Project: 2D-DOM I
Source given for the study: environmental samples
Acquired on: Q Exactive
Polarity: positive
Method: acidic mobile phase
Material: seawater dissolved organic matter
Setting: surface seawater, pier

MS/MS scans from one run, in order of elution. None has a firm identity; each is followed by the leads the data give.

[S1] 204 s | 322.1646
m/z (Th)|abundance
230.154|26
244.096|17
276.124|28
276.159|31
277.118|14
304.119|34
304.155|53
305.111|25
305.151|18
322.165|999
Losses from the precursor: H2O to 304.155, CH2O2 to 276.159, C2H6O to 276.124. Ion C17H24NO5+, likely [M+H]+ of C17H23NO5; structure open.

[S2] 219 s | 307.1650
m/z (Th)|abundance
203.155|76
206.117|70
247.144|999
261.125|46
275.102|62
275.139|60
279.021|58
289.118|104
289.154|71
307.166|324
Losses from the precursor: C2H4O2 to 247.144. Peaks explained: 289.154 C16H21N2O3+, 247.144 C14H19N2O2+, 203.155 C13H19N2+. Tentative composition C16H23N2O4+.

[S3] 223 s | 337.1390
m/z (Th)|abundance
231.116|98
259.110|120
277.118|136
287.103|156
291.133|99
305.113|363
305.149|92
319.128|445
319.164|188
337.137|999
Losses from the precursor: H2O to 319.128, CH4O to 305.113, CH2O2 to 291.133, C2H4O2 to 277.118.

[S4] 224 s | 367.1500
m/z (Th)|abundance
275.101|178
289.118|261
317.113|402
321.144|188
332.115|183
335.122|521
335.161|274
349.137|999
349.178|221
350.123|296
Losses from the precursor: NH3 to 350.123, H2O + NH3 to 332.115, CH2O2 to 321.144.

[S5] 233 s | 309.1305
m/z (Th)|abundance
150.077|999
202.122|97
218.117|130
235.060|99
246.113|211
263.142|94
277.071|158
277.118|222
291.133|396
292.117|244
Tentative composition C12H17N6O4+.

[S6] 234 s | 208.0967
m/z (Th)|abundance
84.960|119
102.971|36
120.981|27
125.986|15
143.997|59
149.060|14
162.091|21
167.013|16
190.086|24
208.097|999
Probably not a sample metabolite as such: calcium adduct ion, CaC5H18N3O3+.

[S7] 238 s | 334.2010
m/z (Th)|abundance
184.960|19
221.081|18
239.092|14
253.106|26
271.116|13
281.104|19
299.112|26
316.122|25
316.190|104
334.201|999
Losses from the precursor: H2O to 316.190. Peaks explained: 316.190 C19H26NO3+, 221.081 C12H13O4+. Ion C19H28NO4+, likely [M+H]+ of C19H27NO4; structure open.

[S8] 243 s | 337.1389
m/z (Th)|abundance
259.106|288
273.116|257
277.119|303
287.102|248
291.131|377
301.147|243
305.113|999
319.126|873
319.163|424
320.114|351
Losses from the precursor: NH3 to 320.114, CH4O to 305.113, C2H4O2 to 277.119.

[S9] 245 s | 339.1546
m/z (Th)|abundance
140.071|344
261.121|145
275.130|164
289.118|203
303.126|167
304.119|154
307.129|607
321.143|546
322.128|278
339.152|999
Losses from the precursor: NH3 to 322.128, CH4O to 307.129, H2O + NH3 to 304.119. Small ions: 140.071 C7H10NO2+.

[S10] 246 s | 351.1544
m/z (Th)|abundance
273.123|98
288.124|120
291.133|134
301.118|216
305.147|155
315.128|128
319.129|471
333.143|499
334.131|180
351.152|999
Losses from the precursor: CH4O to 319.129, C2H4O2 to 291.133.

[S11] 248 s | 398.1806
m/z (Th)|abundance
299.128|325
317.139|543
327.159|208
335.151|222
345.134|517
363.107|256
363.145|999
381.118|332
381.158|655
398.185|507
Losses from the precursor: H2O + NH3 to 363.145.

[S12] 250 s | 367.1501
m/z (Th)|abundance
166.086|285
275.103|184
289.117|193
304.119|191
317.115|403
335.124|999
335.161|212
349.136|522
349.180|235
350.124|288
Losses from the precursor: NH3 to 350.124, CH4O to 335.124.

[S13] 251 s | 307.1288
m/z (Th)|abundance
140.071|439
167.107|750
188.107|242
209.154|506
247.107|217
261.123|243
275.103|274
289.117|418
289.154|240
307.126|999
Losses from the precursor: CH4O to 275.103, CH2O2 to 261.123, C2H4O2 to 247.107. Small ions: 140.071 C7H10NO2+.

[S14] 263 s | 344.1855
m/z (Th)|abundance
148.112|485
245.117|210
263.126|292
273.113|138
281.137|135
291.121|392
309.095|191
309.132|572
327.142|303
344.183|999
Small ions: 148.112 C10H14N+.

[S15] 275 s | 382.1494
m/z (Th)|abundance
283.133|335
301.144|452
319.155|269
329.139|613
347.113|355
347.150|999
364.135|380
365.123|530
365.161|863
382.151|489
Losses from the precursor: NH3 to 365.123, H2O + NH3 to 347.113. Tentative composition C18H24NO8+. Another ion of the same compound would help confirm this.

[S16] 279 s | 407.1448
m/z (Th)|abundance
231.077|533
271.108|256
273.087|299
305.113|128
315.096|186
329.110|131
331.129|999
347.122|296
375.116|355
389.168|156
Fragment formulas: 331.129 C17H19N2O5+, 305.113 C15H17N2O5+, 273.087 C14H13N2O4+, 271.108 C15H15N2O3+, 231.077 C12H11N2O3+. Tentative composition C19H23N2O8+.

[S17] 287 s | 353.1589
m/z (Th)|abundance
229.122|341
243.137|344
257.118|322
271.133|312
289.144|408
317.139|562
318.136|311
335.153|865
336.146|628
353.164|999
Losses from the precursor: 2 H2O to 317.139, CH2O2 + H2O to 289.144.

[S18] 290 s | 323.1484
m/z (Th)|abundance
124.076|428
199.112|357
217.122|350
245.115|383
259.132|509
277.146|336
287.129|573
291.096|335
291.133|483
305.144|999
Losses from the precursor: 2 H2O to 287.129. Small ions: 124.076 C7H10NO+.

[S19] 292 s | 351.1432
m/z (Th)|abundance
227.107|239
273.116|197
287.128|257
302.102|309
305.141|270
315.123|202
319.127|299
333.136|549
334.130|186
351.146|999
Losses from the precursor: 2 H2O to 315.123, CH2O2 + H2O to 287.128.

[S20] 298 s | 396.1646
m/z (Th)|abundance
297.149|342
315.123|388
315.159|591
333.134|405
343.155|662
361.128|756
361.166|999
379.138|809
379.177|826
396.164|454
Losses from the precursor: NH3 to 379.138, H2O + NH3 to 361.128. Composition C19H26NO8+; not identified further.

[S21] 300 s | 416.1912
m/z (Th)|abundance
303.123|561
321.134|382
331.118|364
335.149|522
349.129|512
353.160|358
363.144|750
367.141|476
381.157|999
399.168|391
Ion C19H30NO9+, likely [M+NH4]+ of C19H26O9; structure open.

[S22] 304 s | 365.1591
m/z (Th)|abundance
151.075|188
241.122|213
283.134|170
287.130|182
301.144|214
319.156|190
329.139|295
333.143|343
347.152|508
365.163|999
Losses from the precursor: 2 H2O to 329.139, CH2O2 + H2O to 301.144.

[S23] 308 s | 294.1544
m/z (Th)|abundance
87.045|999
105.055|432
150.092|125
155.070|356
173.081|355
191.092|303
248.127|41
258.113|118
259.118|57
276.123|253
[M+NH4]+ of C12H20O7; best candidate, uncertain: 3R-[3R-(3R-Hydroxybutyryloxy)-butyryloxy)buteric acid, CC(O)CC(=O)OC(C)CC(=O)OC(C)CC(=O)O. Class: Carboxylic acids and derivatives.
Structure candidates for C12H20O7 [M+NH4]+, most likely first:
  3R-[3R-(3R-Hydroxybutyryloxy)-butyryloxy)buteric acid, CC(O)CC(=O)OC(C)CC(=O)OC(C)CC(=O)O, p=69%
  none of these, p=31%

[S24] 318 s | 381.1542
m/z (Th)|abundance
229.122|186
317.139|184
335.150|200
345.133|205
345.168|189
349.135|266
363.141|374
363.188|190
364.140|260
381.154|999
Losses from the precursor: 2 H2O to 345.133, CH2O2 to 335.150, CH2O2 + H2O to 317.139. Tentative composition C19H25O8+.

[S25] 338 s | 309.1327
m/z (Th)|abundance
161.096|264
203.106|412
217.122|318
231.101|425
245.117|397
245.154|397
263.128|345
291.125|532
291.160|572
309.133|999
Losses from the precursor: CH2O2 to 263.128, CH2O2 + H2O to 245.117. Assigned ions: 263.128 C15H19O4+, 245.117 C15H17O3+, 231.101 C14H15O3+, 217.122 C14H17O2+, 203.106 C13H15O2+, 161.096 C11H13O+. Composition C16H21O6+; not identified further.

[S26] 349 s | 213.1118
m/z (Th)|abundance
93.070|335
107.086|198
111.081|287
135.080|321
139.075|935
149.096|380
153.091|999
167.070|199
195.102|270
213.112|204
Losses from the precursor: H2O to 195.102, C2H6O to 167.070, C2H4O2 to 153.091, CH2O2 + H2O to 149.096. Ion C11H17O4+, likely [M+H]+ of C11H16O4; structure open. This scan alone may not settle the call.

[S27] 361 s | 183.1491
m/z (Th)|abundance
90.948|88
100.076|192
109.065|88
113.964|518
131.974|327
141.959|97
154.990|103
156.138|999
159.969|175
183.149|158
Losses from the precursor: HCN to 156.138. Ion C10H19N2O+, likely [M+H]+ of C10H18N2O; structure open.

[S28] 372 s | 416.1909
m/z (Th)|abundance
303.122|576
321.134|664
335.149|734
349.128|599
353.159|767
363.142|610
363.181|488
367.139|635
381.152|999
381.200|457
Ion C19H30NO9+, likely [M+NH4]+ of C19H26O9; structure open.

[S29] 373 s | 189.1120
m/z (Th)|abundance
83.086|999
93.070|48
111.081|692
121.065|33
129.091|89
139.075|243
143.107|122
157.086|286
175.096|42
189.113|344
Losses from the precursor: CH4O to 157.086, CH2O2 to 143.107. [M+H]+ of C9H16O4; best candidate, uncertain: Suberic acid monomethyl ester, COC(=O)CCCCCCC(=O)O.
Structure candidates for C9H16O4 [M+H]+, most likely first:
  Suberic acid monomethyl ester, COC(=O)CCCCCCC(=O)O, p=58%
  Azelaic acid, O=C(O)CCCCCCCC(=O)O, p=10%
  none of these, p=32%

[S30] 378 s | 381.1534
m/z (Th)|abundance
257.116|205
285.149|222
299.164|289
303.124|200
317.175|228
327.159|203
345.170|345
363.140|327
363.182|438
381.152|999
Unknown.

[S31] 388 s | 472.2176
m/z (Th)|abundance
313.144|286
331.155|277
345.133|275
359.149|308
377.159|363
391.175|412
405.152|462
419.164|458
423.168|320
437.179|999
Fragment formulas: 391.175 C21H27O7+, 377.159 C20H25O7+, 359.149 C20H23O6+, 345.133 C19H21O6+, 331.155 C19H23O5+, 313.144 C19H21O4+. Composition C22H34NO10+; not identified further.

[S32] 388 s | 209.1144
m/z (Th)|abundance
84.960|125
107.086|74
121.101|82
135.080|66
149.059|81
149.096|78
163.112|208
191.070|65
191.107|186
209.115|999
Composition C10H18NaO3+; not identified further. Another ion of the same compound would help confirm this.

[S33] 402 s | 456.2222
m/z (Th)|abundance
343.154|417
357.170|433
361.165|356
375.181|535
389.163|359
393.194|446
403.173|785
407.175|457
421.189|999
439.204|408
Ion C22H34NO9+, likely [M+NH4]+ of C22H30O9; structure open.

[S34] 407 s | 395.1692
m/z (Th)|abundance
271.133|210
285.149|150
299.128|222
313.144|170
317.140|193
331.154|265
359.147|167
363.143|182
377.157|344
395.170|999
Losses from the precursor: CH4O to 363.143, CH2O2 + H2O to 331.154. Fragments: 331.154 C19H23O5+, 299.128 C18H19O4+, 271.133 C17H19O3+. Ion C20H27O8+, likely [M+H]+ of C20H26O8; structure open.
